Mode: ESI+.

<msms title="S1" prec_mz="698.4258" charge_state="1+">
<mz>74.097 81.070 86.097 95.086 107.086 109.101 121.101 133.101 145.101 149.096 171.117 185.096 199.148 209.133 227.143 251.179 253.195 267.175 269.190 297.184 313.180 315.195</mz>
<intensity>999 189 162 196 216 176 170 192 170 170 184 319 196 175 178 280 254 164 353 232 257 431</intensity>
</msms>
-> Fragments with one fitting formula: 109.101 C8H13+, 107.086 C8H11+, 95.086 C7H11+, 86.097 C5H12N+, 81.070 C6H9+, 74.097 C4H12N+. Retention 8.6 min.

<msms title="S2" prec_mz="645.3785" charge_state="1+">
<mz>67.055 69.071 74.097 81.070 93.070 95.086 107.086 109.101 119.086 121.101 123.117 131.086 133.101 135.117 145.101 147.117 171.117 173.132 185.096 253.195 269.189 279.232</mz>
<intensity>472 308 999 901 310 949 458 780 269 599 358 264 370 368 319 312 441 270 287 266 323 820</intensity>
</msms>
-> Fragments with one fitting formula: 119.086 C9H11+, 109.101 C8H13+, 107.086 C8H11+, 95.086 C7H11+, 93.070 C7H9+, 81.070 C6H9+. Retention 8.7 min.

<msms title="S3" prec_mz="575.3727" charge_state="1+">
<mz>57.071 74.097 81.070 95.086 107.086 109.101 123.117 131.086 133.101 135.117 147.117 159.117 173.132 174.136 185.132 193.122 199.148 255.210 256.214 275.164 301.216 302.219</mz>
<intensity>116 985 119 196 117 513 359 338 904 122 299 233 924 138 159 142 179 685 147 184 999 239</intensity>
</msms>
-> Fragments with one fitting formula: 109.101 C8H13+, 107.086 C8H11+, 95.086 C7H11+, 81.070 C6H9+. Retention 8.7 min.

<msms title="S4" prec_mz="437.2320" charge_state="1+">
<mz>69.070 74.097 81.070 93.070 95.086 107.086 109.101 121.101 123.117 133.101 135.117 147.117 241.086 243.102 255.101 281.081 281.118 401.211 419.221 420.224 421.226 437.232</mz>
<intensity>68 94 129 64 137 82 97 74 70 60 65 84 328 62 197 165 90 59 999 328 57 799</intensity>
<ann>"C5H9+" "" "C6H9+" "C7H9+" "C7H11+" "C8H11+" "C8H13+" "" "" "" "" "" "C15H13O3+" "C15H15O3+" "C16H15O3+" "C17H13O4+" "C18H17O3+" "C27H29O3+ (2 H2O lost)" "C27H31O4+ (H2O lost)" "" "" "C27H33O5+ precursor"</ann>
</msms>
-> Likely formula C27H32O5 ([M+H]+, ion C27H33O5+). Estimated probability 0.81. Retention 8.7 min.

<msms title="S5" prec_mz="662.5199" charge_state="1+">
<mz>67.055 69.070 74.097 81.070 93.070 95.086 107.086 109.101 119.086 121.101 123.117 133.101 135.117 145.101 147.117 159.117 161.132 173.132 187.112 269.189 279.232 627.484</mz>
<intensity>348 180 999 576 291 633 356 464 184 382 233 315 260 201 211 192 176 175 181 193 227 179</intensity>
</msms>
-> Ranked ion formulas (unconfirmed): C36H72NO9+ (score 0.74, explains 87%). Assuming C36H72NO9+: fragment formulas: 627.484 C36H67O8+, 279.232 C18H31O2+, 269.189 C19H25O+, 187.112 C13H15O+, 161.132 C12H17+, 119.086 C9H11+, 109.101 C8H13+, 107.086 C8H11+, 95.086 C7H11+, 93.070 C7H9+, 81.070 C6H9+, 69.070 C5H9+, 67.055 C5H7+. Losses from the precursor: H2O + NH3 to 627.484. Retention 8.7 min.

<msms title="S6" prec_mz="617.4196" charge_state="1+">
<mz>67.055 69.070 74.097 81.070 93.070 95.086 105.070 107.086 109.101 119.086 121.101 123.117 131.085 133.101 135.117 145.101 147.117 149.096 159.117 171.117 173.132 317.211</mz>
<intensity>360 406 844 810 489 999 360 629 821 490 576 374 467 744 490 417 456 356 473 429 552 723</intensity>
<ann>"C5H7+" "C5H9+" "" "C6H9+" "C7H9+" "C7H11+" "C8H9+" "C8H11+" "C8H13+" "C9H11+" "" "" "" "" "" "" "" "" "" "" "" "C20H29O3+"</ann>
</msms>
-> Tentative composition C40H57O5+. This spectrum alone may not be enough to confirm it. Estimated probability 0.61. Retention 8.7 min.

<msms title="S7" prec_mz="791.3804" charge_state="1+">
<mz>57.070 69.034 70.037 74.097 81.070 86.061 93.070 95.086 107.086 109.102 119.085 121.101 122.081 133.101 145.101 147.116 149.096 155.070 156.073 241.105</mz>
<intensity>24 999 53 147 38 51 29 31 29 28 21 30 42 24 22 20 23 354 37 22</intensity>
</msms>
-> Fragments with one fitting formula: 155.070 C8H11O3+, 86.061 C4H8NO+, 74.097 C4H12N+, 69.034 C4H5O+. Retention 8.7 min.

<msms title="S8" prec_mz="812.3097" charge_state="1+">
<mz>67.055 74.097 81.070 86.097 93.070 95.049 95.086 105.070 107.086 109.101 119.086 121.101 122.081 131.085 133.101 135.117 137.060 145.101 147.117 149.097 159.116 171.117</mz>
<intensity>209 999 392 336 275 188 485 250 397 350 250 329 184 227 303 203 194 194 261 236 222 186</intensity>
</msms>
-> Fragments with one fitting formula: 122.081 C4H12NO3+, 119.086 C9H11+, 109.101 C8H13+, 107.086 C8H11+, 105.070 C8H9+, 95.086 C7H11+, 95.049 C6H7O+, 93.070 C7H9+, 86.097 C5H12N+, 74.097 C4H12N+, 67.055 C5H7+. Retention 8.7 min.

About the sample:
Source given for the study: environmental samples
MS platform: Q Exactive HF
Preparation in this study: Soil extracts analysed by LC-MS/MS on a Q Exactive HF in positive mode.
Material: forest soil
Method: positive mode LC-MS/MS, Q Exactive HF
Setting: forest
Title: Tuebingen Forest Soil Meta-Metabolome
